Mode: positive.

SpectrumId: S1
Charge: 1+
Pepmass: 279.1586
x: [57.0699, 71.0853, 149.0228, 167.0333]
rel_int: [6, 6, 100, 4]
label: ["C4H9+", "C5H11+", "C8H5O3+", "C8H7O4+"]
Assignment: Tentatively MEHP, CCCCC(CC)COC(=O)c1ccccc1C(=O)O (C16H22O4, [M+H]+). Class: Benzene and substituted derivatives. Confidence 0.67. Eluted at 18.1 min. Energy setting: 30.
Possible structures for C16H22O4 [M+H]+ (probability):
  MEHP, CCCCC(CC)COC(=O)c1ccccc1C(=O)O (0.67)
  Octyl hydrogen phthalate, CCCCCCCCOC(=O)c1ccccc1C(=O)O (0.04)
  none of these (0.29)

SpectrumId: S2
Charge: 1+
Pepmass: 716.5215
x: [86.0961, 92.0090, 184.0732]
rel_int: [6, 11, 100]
label: ["C5H12N+", null, "C5H15NO4P+"]
Assignment: Best ion formula, uncertain: C39H75NO8P+. Class: Glycerophospholipids. A better scan would help confirm this. Confidence 0.90. Eluted at 18.1 min. Energy setting: 30.

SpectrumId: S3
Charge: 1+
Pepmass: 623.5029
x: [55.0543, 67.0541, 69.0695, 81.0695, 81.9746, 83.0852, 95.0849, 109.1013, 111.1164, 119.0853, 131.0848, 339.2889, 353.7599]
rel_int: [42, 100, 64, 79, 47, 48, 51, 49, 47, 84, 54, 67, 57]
label: ["C4H7+", "C5H7+", "C5H9+", "C6H9+", null, "C6H11+", "C7H11+", "C8H13+", "C8H15+", "C9H11+", "C10H11+", "C21H39O3+", null]
Assignment: Best ion formula, uncertain: C41H67O4+. Confidence 0.51. Eluted at 18.1 min. Energy setting: 30.

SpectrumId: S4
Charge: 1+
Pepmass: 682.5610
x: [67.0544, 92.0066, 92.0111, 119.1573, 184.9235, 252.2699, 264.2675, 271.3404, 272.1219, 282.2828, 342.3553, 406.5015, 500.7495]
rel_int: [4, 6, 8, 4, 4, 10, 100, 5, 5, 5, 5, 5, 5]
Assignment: Ranked ion formulas (unconfirmed): C40H76NO7+ (29% of fragment height). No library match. Eluted at 18.3 min. Energy setting: 30.

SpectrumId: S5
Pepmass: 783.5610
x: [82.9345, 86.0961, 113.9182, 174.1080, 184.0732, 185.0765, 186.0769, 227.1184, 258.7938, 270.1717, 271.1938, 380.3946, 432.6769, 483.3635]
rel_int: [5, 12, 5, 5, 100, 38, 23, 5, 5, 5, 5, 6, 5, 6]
label: [null, "C5H12N+", null, null, "C5H15NO4P+", null, null, null, null, null, null, null, null, null]
Assignment: Best ion formula, uncertain: C43H80N2O8P+. This ion alone may not settle the call. Confidence 0.79. Eluted at 18.3 min. Energy setting: 30.

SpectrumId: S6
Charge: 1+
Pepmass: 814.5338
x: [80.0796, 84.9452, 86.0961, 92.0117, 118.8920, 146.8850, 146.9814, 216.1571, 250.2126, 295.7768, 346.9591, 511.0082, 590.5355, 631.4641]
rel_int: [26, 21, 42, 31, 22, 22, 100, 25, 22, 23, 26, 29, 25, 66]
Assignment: Composition C45H78NNaO8P+; not identified further. This ion alone may not settle the call. Eluted at 18.5 min. Energy setting: 30.

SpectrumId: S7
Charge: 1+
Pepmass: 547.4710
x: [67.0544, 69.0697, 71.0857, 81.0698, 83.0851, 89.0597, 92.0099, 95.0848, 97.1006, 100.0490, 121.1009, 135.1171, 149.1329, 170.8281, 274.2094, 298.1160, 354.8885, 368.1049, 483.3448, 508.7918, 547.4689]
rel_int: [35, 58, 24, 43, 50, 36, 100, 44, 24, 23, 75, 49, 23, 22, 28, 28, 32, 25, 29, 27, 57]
label: ["C5H7+", "C5H9+", "C5H11+", "C6H9+", "C6H11+", null, null, "C7H11+", "C7H13+", null, "C9H13+", "C10H15+", "C11H17+", null, null, null, null, null, null, null, "C35H63O4+ (precursor)"]
Assignment: Best ion formula, uncertain: C35H63O4+. Confidence 0.79. Eluted at 18.5 min. Energy setting: 30.

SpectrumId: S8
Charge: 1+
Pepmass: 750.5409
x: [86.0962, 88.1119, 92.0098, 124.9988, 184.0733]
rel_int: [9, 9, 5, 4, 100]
label: ["C5H12N+", "C5H14N+", null, "C2H6O4P+", "C5H15NO4P+"]
Assignment: Best ion formula, uncertain: C43H77NO7P+. Class: Glycerophospholipids. Confidence 0.87. Eluted at 18.6 min. Energy setting: 30.

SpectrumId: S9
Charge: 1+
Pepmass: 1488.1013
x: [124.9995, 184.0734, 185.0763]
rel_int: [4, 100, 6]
label: ["C2H6O4P+", "C5H15NO4P+", null]
Assignment: Best ion formula, uncertain: C82H157N2O16P2+. Eluted at 18.8 min. Energy setting: 30.

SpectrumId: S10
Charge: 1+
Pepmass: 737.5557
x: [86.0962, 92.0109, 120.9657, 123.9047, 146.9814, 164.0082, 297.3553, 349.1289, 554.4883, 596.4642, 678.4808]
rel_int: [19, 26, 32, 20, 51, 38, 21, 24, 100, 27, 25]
label: ["C5H12N+", "C3H3NNaO+", null, null, "C2H5NaO4P+", "C2H8NNaO4P+", null, null, "C35H65NNaO2+", null, "C37H70NNaO6P+"]
Assignment: C40H79N2NaO6P+; most likely C40H79N2O6P as [M+Na]+. No structure assigned. Confidence 0.82. Eluted at 18.8 min. Energy setting: 30.

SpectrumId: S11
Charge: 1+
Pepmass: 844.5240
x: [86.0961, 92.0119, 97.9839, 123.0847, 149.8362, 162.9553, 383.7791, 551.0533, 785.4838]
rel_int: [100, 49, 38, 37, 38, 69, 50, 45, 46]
label: ["C5H12N+", null, null, null, null, "C2H5KO4P+", null, null, "C44H75KO7P+"]
Assignment: Likely the lipid PC 38:6 (C46H80NO8P, [M+K]+). This ion alone may not settle the call. Confidence 0.83. Eluted at 19.0 min. Energy setting: 30.

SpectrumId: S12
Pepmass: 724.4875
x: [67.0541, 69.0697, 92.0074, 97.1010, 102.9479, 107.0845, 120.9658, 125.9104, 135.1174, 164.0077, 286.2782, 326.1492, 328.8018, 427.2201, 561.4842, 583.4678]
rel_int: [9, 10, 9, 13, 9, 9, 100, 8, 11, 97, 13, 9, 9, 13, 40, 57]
label: ["C5H7+", "C5H9+", null, "C7H13+", null, "C8H11+", null, null, "C10H15+", "C2H8NNaO4P+", null, "C14H26NNaO4P+", null, "C20H37NaO6P+", null, "C36H64NaO4+"]
Assignment: Composition C38H72NNaO8P+; not identified further. Class: Glycerophospholipids. Confidence 0.99. Eluted at 19.0 min. Energy setting: 30.

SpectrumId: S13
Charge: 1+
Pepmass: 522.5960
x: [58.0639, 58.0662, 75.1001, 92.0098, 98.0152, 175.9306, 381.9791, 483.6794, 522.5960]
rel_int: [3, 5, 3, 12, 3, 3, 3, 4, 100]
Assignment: Best ion formula, uncertain: C36H76N+. Eluted at 19.0 min. Energy setting: 30.

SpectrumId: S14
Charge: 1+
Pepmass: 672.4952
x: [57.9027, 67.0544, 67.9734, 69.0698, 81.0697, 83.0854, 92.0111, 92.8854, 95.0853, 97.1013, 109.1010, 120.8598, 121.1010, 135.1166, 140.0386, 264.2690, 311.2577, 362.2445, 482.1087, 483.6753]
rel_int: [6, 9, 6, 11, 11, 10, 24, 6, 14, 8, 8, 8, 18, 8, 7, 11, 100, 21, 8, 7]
label: [null, "C5H7+", null, "C5H9+", "C6H9+", "C6H11+", null, null, "C7H11+", "C7H13+", "C8H13+", null, "C9H13+", "C10H15+", null, null, "C19H35O3+", "C18H37NO4P+", null, null]
Assignment: Tentatively the lipid PE O-32:3 (C37H70NO7P, [M+H]+). Confidence 0.52. Eluted at 19.1 min. Energy setting: 30.

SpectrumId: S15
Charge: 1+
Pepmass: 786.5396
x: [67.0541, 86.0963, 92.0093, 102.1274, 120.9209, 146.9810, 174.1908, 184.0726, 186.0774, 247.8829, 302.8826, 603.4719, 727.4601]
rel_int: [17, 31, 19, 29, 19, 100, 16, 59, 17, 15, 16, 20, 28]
label: ["C5H7+", "C5H12N+", null, "C6H16N+", null, "C2H5NaO4P+", null, null, null, null, null, null, null]
Assignment: C44H78NNaO7P+; most likely C44H78NO7P as [M+Na]+. No structure assigned. A better scan would help confirm this. Confidence 0.71. Eluted at 19.1 min. Energy setting: 30.

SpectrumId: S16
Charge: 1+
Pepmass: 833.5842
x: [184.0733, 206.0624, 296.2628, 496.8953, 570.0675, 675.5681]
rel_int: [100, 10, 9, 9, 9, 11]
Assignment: Best ion formula, uncertain: C48H83NO8P+. The selected precursor is its M+1 isotope peak. Confidence 0.83. Eluted at 19.2 min. Energy setting: 30.

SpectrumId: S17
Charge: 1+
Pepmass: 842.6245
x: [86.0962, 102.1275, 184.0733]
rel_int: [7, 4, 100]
label: ["C5H12N+", "C6H16N+", "C5H15NO4P+"]
Assignment: Best ion formula, uncertain: C47H89NO9P+. Eluted at 19.5 min. Energy setting: 30.

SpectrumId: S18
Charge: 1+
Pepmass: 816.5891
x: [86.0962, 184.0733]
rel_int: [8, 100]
label: ["C5H12N+", null]
Assignment: Best ion formula, uncertain: C46H84NNaO7P+. Class: Glycerophospholipids. Confidence 0.57. Eluted at 19.5 min. Energy setting: 30.

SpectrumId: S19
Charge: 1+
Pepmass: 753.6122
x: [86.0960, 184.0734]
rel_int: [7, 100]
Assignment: Small ions: 86.0960 C5H12N+. Ranked ion formulas (unconfirmed): C40H86N2O8P+ (93% of fragment height). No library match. Eluted at 19.5 min. Energy setting: 30.

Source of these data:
Species: Mus musculus
Acquired on: Thermo Q Exactive Orbitrap
Sample metadata: time: 96 h; material: differentiated adipocytes (cultured cells); treatment: even-chain fatty acid mix (FA 16:0, FA 16:1(9Z)); dose: 100 uM; strain: 3T3-L1; genotype: wild type
Study: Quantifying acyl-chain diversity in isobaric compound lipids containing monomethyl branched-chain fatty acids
